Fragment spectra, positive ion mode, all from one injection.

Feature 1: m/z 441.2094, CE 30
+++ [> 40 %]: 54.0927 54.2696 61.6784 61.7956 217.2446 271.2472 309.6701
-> Tentative composition C20H34NaO9+. This ion alone may not settle the call. Some main peaks are unassigned, so the spectrum may be mixed. The spectrum may be mixed. Retention 29 s.

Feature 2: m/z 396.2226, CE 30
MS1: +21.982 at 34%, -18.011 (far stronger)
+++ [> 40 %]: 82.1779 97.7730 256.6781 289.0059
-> Tentative composition C17H34NO9+. This ion alone may not settle the call. Some main peaks are unassigned, so the spectrum may be mixed. Retention 29 s.

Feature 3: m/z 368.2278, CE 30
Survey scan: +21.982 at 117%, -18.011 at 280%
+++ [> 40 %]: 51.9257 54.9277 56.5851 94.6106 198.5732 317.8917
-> Tentative composition C16H34NO8+. This ion alone may not settle the call. Some main peaks are unassigned, so the spectrum may be mixed. Retention 29 s.

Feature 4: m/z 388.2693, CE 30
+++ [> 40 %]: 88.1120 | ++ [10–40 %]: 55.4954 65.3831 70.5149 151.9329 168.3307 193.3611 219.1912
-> Tentative composition C20H38NO6+. This scan alone may not settle the call. Some main peaks are unassigned, so the spectrum may be mixed. The spectrum may be mixed. Retention 30 s.

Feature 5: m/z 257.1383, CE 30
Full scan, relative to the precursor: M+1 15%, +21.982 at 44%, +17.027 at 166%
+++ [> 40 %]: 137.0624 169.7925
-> Tentative composition C13H21O5+. This ion alone may not settle the call. Some main peaks are unassigned, so the spectrum may be mixed. Retention 30 s.

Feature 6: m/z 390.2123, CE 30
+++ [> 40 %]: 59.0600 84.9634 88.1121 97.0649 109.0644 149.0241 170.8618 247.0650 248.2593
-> Tentative composition C18H32NO8+. This scan alone may not settle the call. Some main peaks are unassigned, so the spectrum may be mixed. The spectrum may be mixed. Retention 30 s.

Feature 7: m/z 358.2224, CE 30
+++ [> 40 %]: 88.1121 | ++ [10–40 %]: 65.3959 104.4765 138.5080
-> Tentative composition C18H32NO6+. This scan alone may not settle the call. Confidence 0.83. The spectrum may be mixed. Retention 30 s.
Peaks: 88.1121 C5H14N+

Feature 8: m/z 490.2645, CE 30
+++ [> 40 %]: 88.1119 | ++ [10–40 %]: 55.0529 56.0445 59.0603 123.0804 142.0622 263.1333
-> Fragments with one fitting formula: 123.0804 C8H11O+, 88.1119 C5H14N+, 59.0603 C2H7N2+. The spectrum may be mixed. Retention 31 s.

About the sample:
Organism: Caenorhabditis elegans
Instrument: Thermo Orbitrap ID-X Tribrid
Study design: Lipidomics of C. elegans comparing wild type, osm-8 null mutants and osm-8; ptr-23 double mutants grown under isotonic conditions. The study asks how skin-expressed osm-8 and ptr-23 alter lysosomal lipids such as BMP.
Method: positive mode lipidomics, C18
Medium: NGM plates with OP50, 51 mM NaCl
Time: day 1 adult
Material: whole worms (day 1 adults)
Genotype: osm-8(dr170) mutant
Title: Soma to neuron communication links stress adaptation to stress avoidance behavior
